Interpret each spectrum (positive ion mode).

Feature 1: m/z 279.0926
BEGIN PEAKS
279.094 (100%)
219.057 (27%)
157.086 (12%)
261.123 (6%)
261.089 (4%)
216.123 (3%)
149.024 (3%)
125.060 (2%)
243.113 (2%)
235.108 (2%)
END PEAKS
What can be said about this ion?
Composition C18H16OP+; not identified further. Elutes at 1.2 min.

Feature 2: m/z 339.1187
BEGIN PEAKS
339.119 (100%) precursor
321.109 (54%) C15H17N2O6+ (loss of H2O)
293.114 (19%) C14H17N2O5+ (loss of CH2O2)
275.102 (14%) C14H15N2O4+ (loss of CH2O2 + H2O)
321.071 (11%)
322.094 (11%)
303.096 (10%)
303.133 (8%)
321.146 (8%)
259.108 (8%) C14H15N2O3+ (loss of CH4O4)
END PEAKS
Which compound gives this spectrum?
Likely formula C15H18N2O7 ([M+H]+, ion C15H19N2O7+). (p = 0.85). Elutes at 1.2 min.

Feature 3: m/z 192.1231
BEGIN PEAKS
118.086 (100%) C5H12NO2+ (loss of C3H6O2)
128.019 (91%)
192.123 (48%) precursor
174.113 (19%) C8H16NO3+ (loss of H2O)
146.030 (19%)
100.024 (14%)
112.076 (12%) C6H10NO+ (loss of C2H8O3)
156.102 (7%) C8H14NO2+ (loss of 2 H2O)
98.060 (7%) C5H8NO+ (loss of C3H10O3)
105.003 (7%)
END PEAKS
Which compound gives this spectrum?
Best ion formula, uncertain: C8H18NO4+. (p = 0.80). Elutes at 0.7 min.

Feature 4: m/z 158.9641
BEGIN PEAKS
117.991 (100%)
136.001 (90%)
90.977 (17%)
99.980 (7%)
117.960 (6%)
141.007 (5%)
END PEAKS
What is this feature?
Reads as inorganic or metal-containing ion. This scan alone may not settle the call. (p = 0.78). Elutes at 0.6 min.

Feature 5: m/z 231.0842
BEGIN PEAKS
231.084 (100%) precursor
199.058 (27%) C7H12NaO5+ (loss of CH4O)
111.044 (5%) C6H7O2+
157.101 (4%)
200.092 (3%)
110.060 (3%)
213.066 (3%)
83.049 (3%) C5H7O+
139.040 (3%) C7H7O3+ (loss of CH9NaO3)
125.060 (3%) C7H9O2+
END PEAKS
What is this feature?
Likely formula C8H16O6 ([M+Na]+, ion C8H16NaO6+). This scan alone may not settle the call. (p = 0.87). Elutes at 1.0 min.

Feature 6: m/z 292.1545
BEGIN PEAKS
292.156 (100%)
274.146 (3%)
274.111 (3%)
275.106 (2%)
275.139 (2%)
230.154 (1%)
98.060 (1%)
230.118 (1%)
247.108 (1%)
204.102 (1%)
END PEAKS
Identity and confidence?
Best ion formula, uncertain: C16H22NO4+. Elutes at 1.4 min.

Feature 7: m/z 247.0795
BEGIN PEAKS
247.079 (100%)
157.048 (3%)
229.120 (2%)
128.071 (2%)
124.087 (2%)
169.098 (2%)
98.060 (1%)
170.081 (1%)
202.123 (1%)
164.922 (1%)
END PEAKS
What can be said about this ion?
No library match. No confident formula. Small ions: 170.081 C8H12NO3+, 128.071 C6H10NO2+, 124.087 C6H10N3+, 98.060 C5H8NO+. Elutes at 0.7 min.

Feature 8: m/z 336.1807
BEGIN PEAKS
336.181 (100%) precursor
180.102 (12%) C10H14NO2+
318.142 (4%)
318.171 (3%) C18H24NO4+ (loss of H2O)
318.104 (3%)
319.129 (3%)
176.093 (2%) C7H14NO4+
292.161 (2%)
291.133 (1%)
206.081 (1%) C11H12NO3+
END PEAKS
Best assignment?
Best ion formula, uncertain: C18H26NO5+. This scan alone may not settle the call. (p = 0.79). Elutes at 1.5 min.

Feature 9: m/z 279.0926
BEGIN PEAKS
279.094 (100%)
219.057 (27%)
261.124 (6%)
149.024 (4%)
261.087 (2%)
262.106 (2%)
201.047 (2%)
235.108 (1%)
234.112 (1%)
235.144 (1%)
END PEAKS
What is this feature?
Best ion formula, uncertain: C18H16OP+. Elutes at 1.6 min.

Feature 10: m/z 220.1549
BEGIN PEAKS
220.155 (100%) precursor
113.060 (38%) C6H9O2+
146.118 (34%) C7H16NO2+ (loss of C3H6O2)
102.091 (13%) C5H12NO+
132.102 (10%) C6H14NO2+ (loss of C4H8O2)
85.065 (8%) C5H9O+
88.076 (8%) C4H10NO+
140.107 (8%) C8H14NO+ (loss of C2H8O3)
97.065 (7%) C6H9O+
126.092 (6%) C7H12NO+ (loss of C3H10O3)
END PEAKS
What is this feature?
Likely formula C10H21NO4 ([M+H]+, ion C10H22NO4+). (p = 0.87). Elutes at 0.7 min.

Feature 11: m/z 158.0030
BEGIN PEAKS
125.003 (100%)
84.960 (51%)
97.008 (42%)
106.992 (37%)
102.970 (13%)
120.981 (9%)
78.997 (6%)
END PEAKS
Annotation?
Likely calcium adduct ion: CaC6H4N3+. (p = 0.67). Elutes at 0.8 min.

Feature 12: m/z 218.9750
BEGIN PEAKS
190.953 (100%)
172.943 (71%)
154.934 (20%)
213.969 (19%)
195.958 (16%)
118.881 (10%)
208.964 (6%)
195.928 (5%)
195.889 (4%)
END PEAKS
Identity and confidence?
Reads as inorganic or metal-containing ion. (p = 0.80). Elutes at 0.7 min.

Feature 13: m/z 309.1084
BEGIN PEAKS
309.110 (100%) precursor
291.098 (23%) C14H15N2O5+ (loss of H2O)
291.134 (11%)
263.102 (10%)
247.109 (5%) C13H15N2O3+ (loss of CH2O3)
265.119 (5%) C13H17N2O4+ (loss of CO2)
292.082 (5%) C14H14NO6+ (loss of NH3)
221.092 (4%) C11H13N2O3+ (loss of C3H4O3)
124.112 (4%) C8H14N+
273.087 (4%) C14H13N2O4+ (loss of 2 H2O)
END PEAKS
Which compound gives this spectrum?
Likely formula C14H16N2O6 ([M+H]+, ion C14H17N2O6+). (p = 0.86). Elutes at 1.1 min.

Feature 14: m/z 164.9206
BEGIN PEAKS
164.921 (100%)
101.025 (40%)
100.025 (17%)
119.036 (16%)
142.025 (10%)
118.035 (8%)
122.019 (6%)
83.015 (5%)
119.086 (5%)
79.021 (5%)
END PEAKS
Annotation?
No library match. No confident formula. Elutes at 0.7 min.

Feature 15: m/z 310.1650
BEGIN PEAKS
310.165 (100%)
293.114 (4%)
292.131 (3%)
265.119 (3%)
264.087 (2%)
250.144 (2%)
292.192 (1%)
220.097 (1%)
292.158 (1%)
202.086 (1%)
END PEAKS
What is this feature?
Composition C16H24NO5+; not identified further. This ion alone may not settle the call. Elutes at 1.7 min.

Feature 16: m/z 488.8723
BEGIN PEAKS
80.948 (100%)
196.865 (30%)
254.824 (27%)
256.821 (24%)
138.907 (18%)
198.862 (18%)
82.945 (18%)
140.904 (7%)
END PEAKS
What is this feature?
Reads as inorganic or metal-containing ion. (p = 0.80). Elutes at 0.6 min.

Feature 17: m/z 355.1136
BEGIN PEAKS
337.102 (100%) C15H17N2O7+ (loss of H2O)
355.113 (97%) precursor
337.141 (53%)
309.107 (47%)
338.089 (38%)
291.095 (38%) C11H17NO8+•
293.113 (28%) C14H17N2O5+ (loss of CH2O3)
319.092 (27%)
295.131 (25%)
319.128 (23%)
END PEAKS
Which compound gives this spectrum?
Likely formula C15H18N2O8 ([M+H]+, ion C15H19N2O8+). (p = 0.84). Elutes at 1.4 min.

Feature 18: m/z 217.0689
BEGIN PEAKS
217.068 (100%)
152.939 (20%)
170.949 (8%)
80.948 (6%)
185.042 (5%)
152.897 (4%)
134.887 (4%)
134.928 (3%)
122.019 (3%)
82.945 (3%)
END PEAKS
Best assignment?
Reads as inorganic or metal-containing ion. This scan alone may not settle the call. (p = 0.78). Elutes at 0.7 min.

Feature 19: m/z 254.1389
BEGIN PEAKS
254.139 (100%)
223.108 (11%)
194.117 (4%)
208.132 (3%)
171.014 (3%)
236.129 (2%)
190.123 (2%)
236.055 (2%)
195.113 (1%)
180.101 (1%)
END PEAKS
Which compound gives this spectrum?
Best ion formula, uncertain: C13H20NO4+. This scan alone may not settle the call. Elutes at 1.0 min.

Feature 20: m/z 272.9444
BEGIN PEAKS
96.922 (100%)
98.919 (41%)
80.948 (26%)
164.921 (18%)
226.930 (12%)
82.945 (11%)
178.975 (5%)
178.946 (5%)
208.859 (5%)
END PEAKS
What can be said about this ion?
Reads as inorganic or metal-containing ion. (p = 0.80). Elutes at 0.6 min.

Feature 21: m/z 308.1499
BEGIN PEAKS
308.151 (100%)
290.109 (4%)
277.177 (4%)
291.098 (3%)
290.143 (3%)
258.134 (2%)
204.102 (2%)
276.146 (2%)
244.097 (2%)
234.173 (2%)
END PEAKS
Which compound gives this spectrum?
Best ion formula, uncertain: C16H22NO5+. This scan alone may not settle the call. Elutes at 1.0 min.

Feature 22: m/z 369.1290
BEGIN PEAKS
369.128 (100%) precursor
351.119 (77%) C16H19N2O7+ (loss of H2O)
333.108 (41%) C16H17N2O6+ (loss of 2 H2O)
323.125 (27%) C15H19N2O6+ (loss of CH2O2)
305.112 (22%)
334.094 (16%)
352.107 (15%)
351.079 (15%)
287.100 (14%) C12H17NO7+•
305.072 (13%)
END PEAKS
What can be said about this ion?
Best ion formula, uncertain: C16H21N2O8+. This ion alone may not settle the call. (p = 0.83). Elutes at 1.3 min.

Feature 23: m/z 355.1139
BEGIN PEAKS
355.114 (100%) precursor
337.104 (90%) C15H17N2O7+ (loss of H2O)
319.092 (29%) C15H15N2O6+ (loss of 2 H2O)
309.108 (25%) C14H17N2O6+ (loss of CH2O2)
291.098 (24%) C14H15N2O5+ (loss of CH2O2 + H2O)
338.089 (19%)
337.141 (15%)
293.115 (14%)
292.082 (12%) C14H14NO6+ (loss of CH5NO2)
263.103 (10%) C13H15N2O4+ (loss of C2H4O4)
END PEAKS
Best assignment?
Likely formula C15H18N2O8 ([M+H]+, ion C15H19N2O8+). (p = 0.86). Elutes at 1.0 min.

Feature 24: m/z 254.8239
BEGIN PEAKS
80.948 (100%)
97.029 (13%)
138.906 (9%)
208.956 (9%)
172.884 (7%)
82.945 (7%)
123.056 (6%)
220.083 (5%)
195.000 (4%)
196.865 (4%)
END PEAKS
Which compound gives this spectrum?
Reads as inorganic or metal-containing ion. (p = 0.80). Elutes at 0.7 min.

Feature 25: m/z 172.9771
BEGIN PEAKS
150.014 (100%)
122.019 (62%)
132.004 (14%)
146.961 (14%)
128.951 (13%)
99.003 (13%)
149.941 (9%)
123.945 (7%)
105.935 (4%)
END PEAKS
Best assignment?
Reads as inorganic or metal-containing ion. (p = 0.80). Elutes at 0.8 min.

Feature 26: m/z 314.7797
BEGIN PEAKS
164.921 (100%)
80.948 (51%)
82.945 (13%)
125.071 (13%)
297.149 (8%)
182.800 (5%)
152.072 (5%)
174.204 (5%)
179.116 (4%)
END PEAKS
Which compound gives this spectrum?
Reads as inorganic or metal-containing ion. (p = 0.80). Elutes at 0.7 min.

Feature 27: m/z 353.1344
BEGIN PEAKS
353.136 (100%) precursor
335.124 (45%) C16H19N2O6+ (loss of H2O)
335.087 (19%)
307.129 (17%) C15H19N2O5+ (loss of CH2O2)
317.114 (13%) C16H17N2O5+ (loss of 2 H2O)
289.118 (12%) C15H17N2O4+ (loss of CH2O2 + H2O)
336.115 (12%)
293.114 (10%) C14H17N2O5+ (loss of C2H4O2)
307.090 (9%)
289.079 (7%)
END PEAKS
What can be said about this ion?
Best ion formula, uncertain: C16H21N2O7+. (p = 0.75). Elutes at 1.4 min.

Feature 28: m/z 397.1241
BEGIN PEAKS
379.114 (100%) C17H19N2O8+ (loss of H2O)
397.122 (99%) precursor
361.103 (41%) C17H17N2O7+ (loss of 2 H2O)
351.118 (37%) C16H19N2O7+ (loss of CH2O2)
333.107 (31%)
380.101 (29%)
379.156 (21%)
315.090 (21%)
380.145 (20%)
362.088 (20%) C17H16NO8+ (loss of H2O + NH3)
END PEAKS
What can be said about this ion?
Best ion formula, uncertain: C17H21N2O9+. (p = 0.54). Elutes at 1.2 min.

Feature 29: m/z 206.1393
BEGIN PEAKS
206.139 (100%) precursor
132.102 (90%) C6H14NO2+ (loss of C3H6O2)
88.076 (56%) C4H10NO+
126.091 (37%) C7H12NO+ (loss of C2H8O3)
118.086 (23%) C5H12NO2+ (loss of C4H8O2)
188.128 (15%) C9H18NO3+ (loss of H2O)
113.060 (14%) C6H9O2+ (loss of C3H11NO2)
114.091 (11%) C6H12NO+ (loss of C3H8O3)
174.113 (9%) C8H16NO3+ (loss of CH4O)
100.076 (8%) C5H10NO+
END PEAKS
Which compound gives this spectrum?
Likely formula C9H19NO4 ([M+H]+, ion C9H20NO4+). (p = 0.77). Elutes at 0.7 min.

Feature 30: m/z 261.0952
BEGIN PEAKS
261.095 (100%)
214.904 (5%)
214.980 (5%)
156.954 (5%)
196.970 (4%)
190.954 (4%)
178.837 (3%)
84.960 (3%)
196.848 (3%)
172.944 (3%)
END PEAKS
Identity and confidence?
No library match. No confident formula. Elutes at 0.7 min.

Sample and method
Source given for the study: environmental samples
Mass spectrometer: Q Exactive
Material: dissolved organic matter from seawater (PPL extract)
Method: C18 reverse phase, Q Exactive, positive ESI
Extract: solid phase extraction (PPL), methanol
Study: Lab ETNP 2017 and 2018
